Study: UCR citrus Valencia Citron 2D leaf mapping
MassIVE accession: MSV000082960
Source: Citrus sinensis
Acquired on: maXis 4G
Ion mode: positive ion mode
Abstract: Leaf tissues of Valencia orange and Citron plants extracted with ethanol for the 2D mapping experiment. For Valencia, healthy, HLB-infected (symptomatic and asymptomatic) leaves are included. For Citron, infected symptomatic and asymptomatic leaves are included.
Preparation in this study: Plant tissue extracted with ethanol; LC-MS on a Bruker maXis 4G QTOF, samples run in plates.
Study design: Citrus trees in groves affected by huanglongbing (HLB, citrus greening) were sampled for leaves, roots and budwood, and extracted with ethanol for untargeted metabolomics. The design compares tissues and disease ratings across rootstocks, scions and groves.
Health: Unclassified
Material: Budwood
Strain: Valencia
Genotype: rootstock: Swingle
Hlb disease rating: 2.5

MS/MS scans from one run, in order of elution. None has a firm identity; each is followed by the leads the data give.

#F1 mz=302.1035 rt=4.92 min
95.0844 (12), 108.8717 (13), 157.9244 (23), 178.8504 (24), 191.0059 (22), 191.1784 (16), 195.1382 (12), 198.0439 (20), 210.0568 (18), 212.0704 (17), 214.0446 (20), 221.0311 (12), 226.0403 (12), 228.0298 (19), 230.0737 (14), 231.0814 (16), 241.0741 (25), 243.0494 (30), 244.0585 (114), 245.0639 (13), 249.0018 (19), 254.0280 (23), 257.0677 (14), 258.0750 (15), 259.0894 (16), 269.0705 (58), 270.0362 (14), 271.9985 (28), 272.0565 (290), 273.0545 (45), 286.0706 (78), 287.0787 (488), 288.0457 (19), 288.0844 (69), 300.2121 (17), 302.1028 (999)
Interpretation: Ion C16H16NO5+, likely [M+H]+ of C16H15NO5; structure open. A better scan would help confirm this. Estimated probability 0.74.
Assigned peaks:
  272.0565: C14H10NO5+ (C2H6 lost)
  286.0706: C15H12NO5+ (CH4 lost)
  287.0787: C15H13NO5+•
  302.1028: C16H16NO5+ precursor
Possible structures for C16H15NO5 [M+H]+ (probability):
  Citrusinine I, COc1cc(O)c2c(=O)c3cccc(O)c3n(C)c2c1OC 22%
  Citpressine I, COc1cc(O)c2c(=O)c3ccc(O)c(OC)c3n(C)c2c1 12%
  3-hydroxy-1,5,6-trimethoxy-10H-acridin-9-one, COc1ccc2c(=O)c3c(OC)cc(O)cc3[nH]c2c1OC 7%
  1,5-dihydroxy-2,3-dimethoxy-10-methyl-9-acridone, COc1cc2c(c(O)c1OC)c(=O)c1cccc(O)c1n2C 5%
  3,5-dihydroxy-1,4-dimethoxy-10-methylacridin-9-one, COc1cc(O)c(OC)c2c1c(=O)c1cccc(O)c1n2C 4%
  not listed 50%

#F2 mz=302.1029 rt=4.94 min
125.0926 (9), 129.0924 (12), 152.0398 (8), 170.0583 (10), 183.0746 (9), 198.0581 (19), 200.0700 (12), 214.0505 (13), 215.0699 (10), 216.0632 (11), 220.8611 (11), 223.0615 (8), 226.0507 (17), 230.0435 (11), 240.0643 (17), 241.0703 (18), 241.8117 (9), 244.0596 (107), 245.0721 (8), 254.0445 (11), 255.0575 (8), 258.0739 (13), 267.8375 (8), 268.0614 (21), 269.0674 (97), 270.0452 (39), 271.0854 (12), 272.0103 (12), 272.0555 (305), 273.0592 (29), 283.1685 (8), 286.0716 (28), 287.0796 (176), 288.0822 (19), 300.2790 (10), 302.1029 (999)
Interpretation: The ion is C16H16NO5+. A better scan would help confirm this. Estimated probability 0.97.
Assigned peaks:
  214.0505: C12H8NO3+ (C4H8O2 lost)
  226.0507: C13H8NO3+ (C3H8O2 lost)
  268.0614: C15H10NO4+ (CH6O lost)
  272.0555: C14H10NO5+ (C2H6 lost)
  286.0716: C15H12NO5+ (CH4 lost)
  287.0796: C15H13NO5+•
  302.1029: C16H16NO5+ precursor
Possible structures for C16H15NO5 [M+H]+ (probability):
  Citrusinine I, COc1cc(O)c2c(=O)c3cccc(O)c3n(C)c2c1OC 22%
  Citpressine I, COc1cc(O)c2c(=O)c3ccc(O)c(OC)c3n(C)c2c1 9%
  3-hydroxy-1,5,6-trimethoxy-10H-acridin-9-one, COc1ccc2c(=O)c3c(OC)cc(O)cc3[nH]c2c1OC 9%
  grandisine I, COc1cc(O)c2c(=O)c3ccc(OC)c(O)c3n(C)c2c1 5%
  1,5-dihydroxy-2,3-dimethoxy-10-methyl-9-acridone, COc1cc2c(c(O)c1OC)c(=O)c1cccc(O)c1n2C 5%
  not listed 50%

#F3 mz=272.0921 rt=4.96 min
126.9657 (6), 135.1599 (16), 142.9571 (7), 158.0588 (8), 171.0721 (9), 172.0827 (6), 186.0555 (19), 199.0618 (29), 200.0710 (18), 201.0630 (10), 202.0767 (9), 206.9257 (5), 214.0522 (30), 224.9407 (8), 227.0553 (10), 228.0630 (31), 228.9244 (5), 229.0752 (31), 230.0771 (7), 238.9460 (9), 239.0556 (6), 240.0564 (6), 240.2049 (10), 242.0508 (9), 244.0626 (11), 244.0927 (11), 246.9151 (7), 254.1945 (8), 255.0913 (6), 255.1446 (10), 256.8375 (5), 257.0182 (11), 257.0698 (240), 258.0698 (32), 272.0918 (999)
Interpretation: Tentative composition C15H14NO4+. A better scan would help confirm this.

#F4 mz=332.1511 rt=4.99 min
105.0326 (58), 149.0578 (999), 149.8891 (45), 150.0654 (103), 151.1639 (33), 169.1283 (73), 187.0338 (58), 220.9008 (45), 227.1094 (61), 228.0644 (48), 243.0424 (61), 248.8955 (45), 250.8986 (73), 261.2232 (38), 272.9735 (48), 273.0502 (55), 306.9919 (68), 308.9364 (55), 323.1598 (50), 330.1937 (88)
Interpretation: The ion is C18H22NO5+. A better scan would help confirm this. Much of the strong signal is not assigned to this ion.

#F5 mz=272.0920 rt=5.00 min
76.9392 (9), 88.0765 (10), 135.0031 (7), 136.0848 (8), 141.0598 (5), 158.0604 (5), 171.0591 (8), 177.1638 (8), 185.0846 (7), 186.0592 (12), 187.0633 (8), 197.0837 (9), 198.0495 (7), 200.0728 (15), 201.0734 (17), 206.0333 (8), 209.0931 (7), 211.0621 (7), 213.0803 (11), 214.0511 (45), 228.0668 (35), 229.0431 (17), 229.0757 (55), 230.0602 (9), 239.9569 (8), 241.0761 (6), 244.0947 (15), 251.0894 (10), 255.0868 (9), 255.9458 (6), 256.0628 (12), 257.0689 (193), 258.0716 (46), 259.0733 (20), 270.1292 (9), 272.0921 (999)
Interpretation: The ion is C15H14NO4+. A better scan would help confirm this. Estimated probability 0.97.
Assigned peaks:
  214.0511: C12H8NO3+ (C3H6O lost)
  228.0668: C13H10NO3+ (C2H4O lost)
  257.0689: C14H11NO4+•
  272.0921: C15H14NO4+ precursor

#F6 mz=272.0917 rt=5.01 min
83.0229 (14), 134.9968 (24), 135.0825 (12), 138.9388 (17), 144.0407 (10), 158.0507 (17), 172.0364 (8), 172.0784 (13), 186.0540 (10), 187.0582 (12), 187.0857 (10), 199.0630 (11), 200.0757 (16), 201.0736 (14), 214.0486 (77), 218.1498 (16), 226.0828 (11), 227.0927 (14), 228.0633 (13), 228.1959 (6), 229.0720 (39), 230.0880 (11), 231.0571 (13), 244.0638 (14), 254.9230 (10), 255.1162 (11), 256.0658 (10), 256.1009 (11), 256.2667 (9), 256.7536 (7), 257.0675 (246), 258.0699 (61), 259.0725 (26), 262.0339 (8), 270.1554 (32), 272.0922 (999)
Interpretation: Tentative composition C15H14NO4+.

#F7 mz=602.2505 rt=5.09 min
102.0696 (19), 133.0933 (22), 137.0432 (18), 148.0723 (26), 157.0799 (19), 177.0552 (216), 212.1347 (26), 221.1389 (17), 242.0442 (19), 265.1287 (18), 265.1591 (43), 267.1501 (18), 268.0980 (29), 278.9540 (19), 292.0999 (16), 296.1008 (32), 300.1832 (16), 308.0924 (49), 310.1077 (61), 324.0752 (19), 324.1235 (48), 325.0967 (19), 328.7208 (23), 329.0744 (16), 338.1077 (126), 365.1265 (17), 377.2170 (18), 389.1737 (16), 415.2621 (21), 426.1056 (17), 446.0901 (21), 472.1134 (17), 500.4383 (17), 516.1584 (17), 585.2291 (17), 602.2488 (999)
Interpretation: Tentative composition C33H36N3O8+. Estimated probability 0.59.
Assigned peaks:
  148.0723: C4H10N3O3+
  177.0552: C10H9O3+
  265.1287: C11H21O7+
  265.1591: C19H21O+
  267.1501: C17H19N2O+
  268.0980: C16H14NO3+
  296.1008: C13H16N2O6+•
  308.0924: C18H14NO4+
  310.1077: C18H16NO4+
  324.1235: C19H18NO4+
  325.0967: C21H13N2O2+
  472.1134: C25H18N3O7+
  602.2488: C33H36N3O8+ precursor

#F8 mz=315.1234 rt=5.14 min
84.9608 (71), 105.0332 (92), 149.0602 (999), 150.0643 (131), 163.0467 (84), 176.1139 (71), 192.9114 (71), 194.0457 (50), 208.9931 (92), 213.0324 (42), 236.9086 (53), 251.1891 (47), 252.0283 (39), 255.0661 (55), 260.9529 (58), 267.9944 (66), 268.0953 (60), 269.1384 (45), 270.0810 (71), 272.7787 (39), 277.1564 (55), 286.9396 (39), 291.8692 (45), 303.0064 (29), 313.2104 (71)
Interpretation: Ion C18H19O5+, likely [M+H]+ of C18H18O5; structure open. Estimated probability 0.83.
Assigned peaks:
  105.0332: C7H5O+
  149.0602: C9H9O2+
  255.0661: C15H11O4+ (C3H8O lost)
Possible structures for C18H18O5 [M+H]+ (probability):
  Diethylene glycol dibenzoate, O=C(OCCOCCOC(=O)c1ccccc1)c1ccccc1 43%
  not listed 57%
